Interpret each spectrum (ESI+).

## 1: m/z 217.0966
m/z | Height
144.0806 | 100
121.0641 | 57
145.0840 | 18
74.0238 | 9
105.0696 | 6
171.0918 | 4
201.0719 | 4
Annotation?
Small ions: 144.0806 C10H10N+, 105.0696 C8H9+, 74.0238 C2H4NO2+. Retention time: 10.7 min.

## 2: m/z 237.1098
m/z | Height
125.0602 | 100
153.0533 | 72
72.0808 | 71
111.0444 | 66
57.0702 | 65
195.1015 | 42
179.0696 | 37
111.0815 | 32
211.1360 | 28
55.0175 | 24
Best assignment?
Composition C13H17O4+; not identified further. Retention time: 10.4 min.

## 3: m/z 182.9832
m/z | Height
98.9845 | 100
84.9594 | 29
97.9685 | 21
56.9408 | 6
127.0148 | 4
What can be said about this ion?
Likely inorganic or metal-containing ion. Retention time: 10.3 min.

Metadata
Species: Streptomyces sp.
Study design: An endophytic Streptomyces strain from Citrus was cultured in two media and analysed by LC-MS for molecular networking. Culture broth (Meio) and mycelium (Micelio) extracts, some with XAD resin, were compared.
Sample: strain: CBMAI 2043; material: culture broth; medium: GYM
Dataset: Endophytic Streptomyces sp. CBMAI 2043
Keywords: Streptomyces, endophytic, Citrus
MassIVE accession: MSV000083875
